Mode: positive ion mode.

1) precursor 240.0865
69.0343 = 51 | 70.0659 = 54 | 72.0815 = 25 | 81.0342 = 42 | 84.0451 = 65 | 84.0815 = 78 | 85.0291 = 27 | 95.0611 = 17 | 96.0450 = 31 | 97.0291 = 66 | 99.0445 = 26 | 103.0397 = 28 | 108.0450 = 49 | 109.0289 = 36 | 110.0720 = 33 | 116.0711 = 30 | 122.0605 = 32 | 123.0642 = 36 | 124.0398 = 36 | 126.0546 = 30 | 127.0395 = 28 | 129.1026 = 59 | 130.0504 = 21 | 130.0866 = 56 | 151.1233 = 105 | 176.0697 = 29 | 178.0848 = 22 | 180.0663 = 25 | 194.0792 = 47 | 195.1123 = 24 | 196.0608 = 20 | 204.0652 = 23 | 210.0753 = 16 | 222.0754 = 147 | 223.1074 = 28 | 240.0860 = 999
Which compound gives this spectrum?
Losses from the precursor: C2H4O2 to 180.0663, C5H8O4 to 108.0450. By mass alone: 130.0866 C6H12NO2+, 97.0291 C5H5O2+, 84.0815 C5H10N+, 84.0451 C4H6NO+, 70.0659 C4H8N+. Elutes at 1.7 min.

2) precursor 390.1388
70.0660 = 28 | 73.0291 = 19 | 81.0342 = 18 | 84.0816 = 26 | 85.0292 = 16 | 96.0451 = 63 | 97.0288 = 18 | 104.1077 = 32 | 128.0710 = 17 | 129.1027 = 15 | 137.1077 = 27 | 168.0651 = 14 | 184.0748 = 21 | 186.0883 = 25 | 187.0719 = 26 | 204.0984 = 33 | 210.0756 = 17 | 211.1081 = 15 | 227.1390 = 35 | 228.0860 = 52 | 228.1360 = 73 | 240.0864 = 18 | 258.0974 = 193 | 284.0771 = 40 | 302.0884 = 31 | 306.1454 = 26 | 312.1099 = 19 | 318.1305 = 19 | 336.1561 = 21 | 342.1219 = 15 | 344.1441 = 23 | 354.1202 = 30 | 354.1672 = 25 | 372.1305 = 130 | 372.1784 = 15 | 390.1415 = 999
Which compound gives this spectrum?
Losses from the precursor: H2O to 372.1305, 2 H2O to 354.1202, C5H8O4 to 258.0974. Ion formula probably C16H24NO10+. This ion alone may not settle the call. Elutes at 1.7 min.

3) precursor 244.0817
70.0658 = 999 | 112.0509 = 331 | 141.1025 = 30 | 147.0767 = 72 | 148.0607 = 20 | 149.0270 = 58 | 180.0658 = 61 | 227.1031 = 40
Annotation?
Ion C10H14NO6+, likely [M+H]+ of C10H13NO6; structure open. This scan alone may not settle the call. Elutes at 1.7 min.

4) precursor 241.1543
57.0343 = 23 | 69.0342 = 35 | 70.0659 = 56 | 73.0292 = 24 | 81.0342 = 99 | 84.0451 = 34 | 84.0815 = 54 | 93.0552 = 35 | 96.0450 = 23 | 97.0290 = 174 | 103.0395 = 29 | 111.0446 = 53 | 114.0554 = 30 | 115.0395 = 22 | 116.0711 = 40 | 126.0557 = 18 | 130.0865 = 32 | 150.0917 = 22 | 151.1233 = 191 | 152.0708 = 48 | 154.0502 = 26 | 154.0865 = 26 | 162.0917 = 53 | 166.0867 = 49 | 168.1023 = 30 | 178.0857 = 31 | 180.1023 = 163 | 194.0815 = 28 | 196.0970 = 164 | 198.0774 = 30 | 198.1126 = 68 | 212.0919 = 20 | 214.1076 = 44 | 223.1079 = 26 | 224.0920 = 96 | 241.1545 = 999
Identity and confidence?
Losses from the precursor: C2H7N to 196.0970, C3H9NO2 to 150.0917. Ion formula probably C12H21N2O3+. Elutes at 1.7 min.

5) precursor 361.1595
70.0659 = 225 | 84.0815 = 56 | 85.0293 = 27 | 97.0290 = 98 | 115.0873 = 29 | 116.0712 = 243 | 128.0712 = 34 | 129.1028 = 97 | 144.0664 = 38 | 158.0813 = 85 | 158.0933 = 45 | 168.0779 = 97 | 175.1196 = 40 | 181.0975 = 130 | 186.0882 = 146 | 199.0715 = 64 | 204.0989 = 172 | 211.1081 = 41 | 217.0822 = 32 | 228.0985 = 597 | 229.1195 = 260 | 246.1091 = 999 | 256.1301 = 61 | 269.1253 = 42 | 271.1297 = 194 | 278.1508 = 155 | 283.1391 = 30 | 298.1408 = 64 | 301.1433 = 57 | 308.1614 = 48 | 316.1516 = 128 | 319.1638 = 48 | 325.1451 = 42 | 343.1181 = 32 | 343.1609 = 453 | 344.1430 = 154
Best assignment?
Losses from the precursor: C5H8O4 to 229.1195, C6H12O6 to 181.0975. By mass alone: 168.0779 C7H10N3O2+, 129.1028 C6H13N2O+, 116.0712 C5H10NO2+, 97.0290 C5H5O2+, 70.0659 C4H8N+. Elutes at 1.7 min.

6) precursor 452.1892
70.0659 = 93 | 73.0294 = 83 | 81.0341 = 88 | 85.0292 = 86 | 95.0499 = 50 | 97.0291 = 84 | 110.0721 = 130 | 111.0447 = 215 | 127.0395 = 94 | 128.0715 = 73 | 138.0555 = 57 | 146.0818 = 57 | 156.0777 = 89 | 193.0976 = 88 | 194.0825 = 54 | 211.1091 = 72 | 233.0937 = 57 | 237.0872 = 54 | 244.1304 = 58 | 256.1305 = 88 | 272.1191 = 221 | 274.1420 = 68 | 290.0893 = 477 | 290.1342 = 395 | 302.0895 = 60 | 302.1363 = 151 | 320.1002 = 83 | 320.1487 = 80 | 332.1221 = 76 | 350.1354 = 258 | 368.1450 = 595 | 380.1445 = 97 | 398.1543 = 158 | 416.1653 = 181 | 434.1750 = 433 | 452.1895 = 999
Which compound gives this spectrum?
Losses from the precursor: C5H8O4 to 320.1487. By mass alone: 156.0777 C6H10N3O2+, 127.0395 C6H7O3+, 111.0447 C6H7O2+, 110.0721 C5H8N3+, 70.0659 C4H8N+. Elutes at 1.7 min.

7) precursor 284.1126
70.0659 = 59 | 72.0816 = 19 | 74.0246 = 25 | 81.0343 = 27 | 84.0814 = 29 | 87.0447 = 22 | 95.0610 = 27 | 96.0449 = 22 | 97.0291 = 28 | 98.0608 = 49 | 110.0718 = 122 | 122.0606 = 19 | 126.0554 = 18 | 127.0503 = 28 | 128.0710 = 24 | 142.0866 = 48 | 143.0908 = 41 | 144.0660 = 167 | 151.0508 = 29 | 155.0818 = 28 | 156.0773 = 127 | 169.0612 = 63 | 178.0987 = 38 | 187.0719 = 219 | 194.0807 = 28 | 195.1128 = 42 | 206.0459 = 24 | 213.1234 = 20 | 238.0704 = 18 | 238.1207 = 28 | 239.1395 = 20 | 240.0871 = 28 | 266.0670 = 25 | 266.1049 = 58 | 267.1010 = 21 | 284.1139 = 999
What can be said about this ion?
Losses from the precursor: C8H13NO5 to 81.0343. By mass alone: 156.0773 C6H10N3O2+, 144.0660 C6H10NO3+, 110.0718 C5H8N3+, 98.0608 C5H8NO+, 70.0659 C4H8N+. Elutes at 1.7 min.

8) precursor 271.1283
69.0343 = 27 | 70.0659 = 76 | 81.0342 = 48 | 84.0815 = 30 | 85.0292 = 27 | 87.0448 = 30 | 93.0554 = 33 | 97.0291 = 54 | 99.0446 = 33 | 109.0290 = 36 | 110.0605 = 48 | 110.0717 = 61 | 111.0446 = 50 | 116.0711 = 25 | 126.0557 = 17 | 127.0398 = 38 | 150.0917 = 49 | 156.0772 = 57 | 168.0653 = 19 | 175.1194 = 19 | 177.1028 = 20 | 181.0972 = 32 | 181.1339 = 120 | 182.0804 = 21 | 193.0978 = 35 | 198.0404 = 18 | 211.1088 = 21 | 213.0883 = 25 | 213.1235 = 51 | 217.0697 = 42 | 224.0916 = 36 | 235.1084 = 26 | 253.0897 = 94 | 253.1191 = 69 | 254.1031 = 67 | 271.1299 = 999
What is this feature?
Losses from the precursor: NH3 to 254.1031, H2O to 253.1191, 2 H2O to 235.1084, C2H4O2 to 211.1088. Peaks explained: 253.1191 C12H17N2O4+, 181.1339 C10H17N2O+, 70.0659 C4H8N+. Ion formula probably C12H19N2O5+. Elutes at 1.7 min.

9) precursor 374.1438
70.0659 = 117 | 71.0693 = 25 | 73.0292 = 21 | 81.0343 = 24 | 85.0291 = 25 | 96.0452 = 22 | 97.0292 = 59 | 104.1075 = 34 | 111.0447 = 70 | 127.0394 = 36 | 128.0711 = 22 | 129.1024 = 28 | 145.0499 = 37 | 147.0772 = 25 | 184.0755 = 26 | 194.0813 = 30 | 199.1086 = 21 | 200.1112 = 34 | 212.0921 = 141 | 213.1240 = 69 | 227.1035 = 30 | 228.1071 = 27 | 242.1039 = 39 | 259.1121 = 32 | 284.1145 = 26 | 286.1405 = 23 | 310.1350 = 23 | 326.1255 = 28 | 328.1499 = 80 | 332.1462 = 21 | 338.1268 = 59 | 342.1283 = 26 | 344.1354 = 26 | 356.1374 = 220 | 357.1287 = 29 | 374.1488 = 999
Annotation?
Losses from the precursor: CH2O to 344.1354, C5H8O4 to 242.1039, C6H10O5 to 212.0921, C6H12O6 to 194.0813. By mass alone: 127.0394 C6H7O3+, 111.0447 C6H7O2+, 104.1075 C5H14NO+, 97.0292 C5H5O2+, 70.0659 C4H8N+. Elutes at 1.7 min.

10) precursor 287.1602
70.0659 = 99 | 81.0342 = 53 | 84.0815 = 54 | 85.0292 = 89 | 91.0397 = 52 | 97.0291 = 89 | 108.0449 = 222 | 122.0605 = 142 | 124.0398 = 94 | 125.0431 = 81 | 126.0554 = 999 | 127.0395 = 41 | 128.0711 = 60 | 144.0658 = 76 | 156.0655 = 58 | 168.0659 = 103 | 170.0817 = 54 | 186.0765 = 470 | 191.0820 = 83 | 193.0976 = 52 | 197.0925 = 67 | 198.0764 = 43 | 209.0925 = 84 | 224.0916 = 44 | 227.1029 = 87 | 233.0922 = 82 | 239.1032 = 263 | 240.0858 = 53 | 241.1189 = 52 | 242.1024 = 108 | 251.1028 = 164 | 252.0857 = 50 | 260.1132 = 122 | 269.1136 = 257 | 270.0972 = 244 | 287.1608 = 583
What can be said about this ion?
By mass alone: 168.0659 C8H10NO3+, 126.0554 C6H8NO2+, 122.0605 C7H8NO+, 108.0449 C6H6NO+, 70.0659 C4H8N+. Formula candidates: C13H23N2O5+ (67% of fragment height). Elutes at 1.7 min.

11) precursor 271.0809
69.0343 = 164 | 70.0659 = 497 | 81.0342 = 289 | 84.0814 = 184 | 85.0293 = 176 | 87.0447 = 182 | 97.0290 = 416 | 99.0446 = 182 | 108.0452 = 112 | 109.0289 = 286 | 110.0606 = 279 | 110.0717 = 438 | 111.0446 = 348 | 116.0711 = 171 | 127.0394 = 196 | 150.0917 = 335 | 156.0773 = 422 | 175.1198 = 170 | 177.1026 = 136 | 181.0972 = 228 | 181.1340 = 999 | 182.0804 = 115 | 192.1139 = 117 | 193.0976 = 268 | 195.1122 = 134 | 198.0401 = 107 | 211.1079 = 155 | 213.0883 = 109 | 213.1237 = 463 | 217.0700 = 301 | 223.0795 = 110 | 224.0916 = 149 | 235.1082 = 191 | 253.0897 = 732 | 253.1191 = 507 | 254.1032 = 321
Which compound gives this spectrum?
Losses from the precursor: CH4S to 223.0795, C6H10O5 to 109.0289. By mass alone: 156.0773 C6H10N3O2+, 111.0446 C6H7O2+, 110.0717 C5H8N3+, 97.0290 C5H5O2+, 70.0659 C4H8N+. Elutes at 1.7 min.

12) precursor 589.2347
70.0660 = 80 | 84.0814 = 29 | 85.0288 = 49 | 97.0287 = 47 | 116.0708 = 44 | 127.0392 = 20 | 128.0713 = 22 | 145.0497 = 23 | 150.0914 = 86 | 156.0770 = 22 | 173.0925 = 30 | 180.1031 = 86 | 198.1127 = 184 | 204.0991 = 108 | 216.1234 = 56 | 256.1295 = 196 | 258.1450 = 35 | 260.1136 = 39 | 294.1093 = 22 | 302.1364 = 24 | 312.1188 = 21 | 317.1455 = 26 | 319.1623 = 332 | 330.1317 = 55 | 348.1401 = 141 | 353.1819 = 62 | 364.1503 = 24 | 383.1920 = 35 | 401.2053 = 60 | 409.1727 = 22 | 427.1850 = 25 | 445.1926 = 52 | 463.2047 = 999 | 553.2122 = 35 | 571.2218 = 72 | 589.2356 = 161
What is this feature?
By mass alone: 70.0660 C4H8N+. Formula candidates: C24H37N4O13+ (91% of fragment height). Elutes at 1.7 min.

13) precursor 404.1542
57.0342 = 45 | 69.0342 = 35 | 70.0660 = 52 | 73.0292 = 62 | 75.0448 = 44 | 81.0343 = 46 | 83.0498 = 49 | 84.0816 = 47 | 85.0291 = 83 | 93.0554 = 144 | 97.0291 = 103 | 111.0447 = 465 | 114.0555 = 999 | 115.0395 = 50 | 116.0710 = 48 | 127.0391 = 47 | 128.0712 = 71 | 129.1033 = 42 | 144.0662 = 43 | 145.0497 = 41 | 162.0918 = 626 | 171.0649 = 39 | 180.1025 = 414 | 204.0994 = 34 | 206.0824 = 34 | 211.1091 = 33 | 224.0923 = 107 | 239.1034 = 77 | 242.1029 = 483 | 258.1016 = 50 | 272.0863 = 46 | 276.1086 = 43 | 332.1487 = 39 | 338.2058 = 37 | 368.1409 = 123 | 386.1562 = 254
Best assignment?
Losses from the precursor: C6H10O5 to 242.1029, C6H12O6 to 224.0923. By mass alone: 114.0555 C5H8NO2+, 111.0447 C6H7O2+, 97.0291 C5H5O2+, 93.0554 C3H9O3+, 85.0291 C4H5O2+. Formula candidates: C17H26NO10+ (83% of fragment height). Elutes at 1.7 min.

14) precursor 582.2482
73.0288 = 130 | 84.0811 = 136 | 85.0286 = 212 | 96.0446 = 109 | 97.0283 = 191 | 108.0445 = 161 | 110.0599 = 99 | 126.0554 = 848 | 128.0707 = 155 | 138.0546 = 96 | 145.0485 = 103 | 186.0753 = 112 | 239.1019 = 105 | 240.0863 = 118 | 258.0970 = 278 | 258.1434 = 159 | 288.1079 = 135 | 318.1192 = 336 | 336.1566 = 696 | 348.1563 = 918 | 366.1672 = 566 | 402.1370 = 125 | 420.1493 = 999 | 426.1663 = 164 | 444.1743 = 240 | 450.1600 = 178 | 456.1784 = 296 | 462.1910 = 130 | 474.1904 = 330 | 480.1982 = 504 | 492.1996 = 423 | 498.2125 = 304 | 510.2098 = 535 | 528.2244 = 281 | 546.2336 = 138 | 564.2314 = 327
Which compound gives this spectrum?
Losses from the precursor: C12H20O10 to 258.1434. By mass alone: 126.0554 C6H8NO2+, 108.0445 C6H6NO+, 85.0286 C4H5O2+, 84.0811 C5H10N+, 73.0288 C3H5O2+. Elutes at 1.7 min.

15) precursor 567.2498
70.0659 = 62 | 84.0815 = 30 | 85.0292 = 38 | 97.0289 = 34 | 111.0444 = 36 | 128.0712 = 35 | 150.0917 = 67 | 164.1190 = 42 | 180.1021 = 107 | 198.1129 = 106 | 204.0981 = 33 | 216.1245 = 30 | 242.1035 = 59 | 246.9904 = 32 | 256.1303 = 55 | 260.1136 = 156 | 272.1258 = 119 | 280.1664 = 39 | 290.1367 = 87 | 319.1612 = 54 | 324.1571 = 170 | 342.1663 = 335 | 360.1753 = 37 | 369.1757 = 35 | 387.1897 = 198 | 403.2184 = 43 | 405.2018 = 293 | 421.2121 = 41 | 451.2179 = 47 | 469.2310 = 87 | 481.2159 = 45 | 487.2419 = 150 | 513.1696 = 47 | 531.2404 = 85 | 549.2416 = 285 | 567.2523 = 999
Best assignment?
Losses from the precursor: H2O to 549.2416, C6H12O6 to 387.1897. By mass alone: 164.1190 C9H14N3+, 150.0917 C9H12NO+, 111.0444 C6H7O2+, 85.0292 C4H5O2+, 70.0659 C4H8N+. Formula candidates: C22H39N4O13+ (89% of fragment height). Elutes at 1.7 min.

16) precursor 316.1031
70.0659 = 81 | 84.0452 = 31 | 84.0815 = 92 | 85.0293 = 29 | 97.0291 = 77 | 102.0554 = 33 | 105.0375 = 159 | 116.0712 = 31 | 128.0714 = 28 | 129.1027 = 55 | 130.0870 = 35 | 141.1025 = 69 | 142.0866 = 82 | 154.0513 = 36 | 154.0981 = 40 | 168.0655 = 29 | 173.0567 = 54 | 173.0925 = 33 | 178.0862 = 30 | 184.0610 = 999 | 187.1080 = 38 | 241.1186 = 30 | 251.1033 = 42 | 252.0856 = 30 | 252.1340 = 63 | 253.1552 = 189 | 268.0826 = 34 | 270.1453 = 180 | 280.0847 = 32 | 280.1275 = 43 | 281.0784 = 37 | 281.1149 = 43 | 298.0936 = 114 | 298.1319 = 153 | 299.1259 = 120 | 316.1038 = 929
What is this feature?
Losses from the precursor: H2O to 298.0936, C5H8O4 to 184.0610. Ion formula probably C13H18NO8+. This scan alone may not settle the call. Elutes at 1.7 min.

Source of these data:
Source given for the study: cereal vinegar sediment (food)
MS platform: Q Exactive HF-X
Sample: material: cereal vinegar sediment; method: positive mode, HSS T3, Q Exactive HF-X; extract: 80% methanol
Study: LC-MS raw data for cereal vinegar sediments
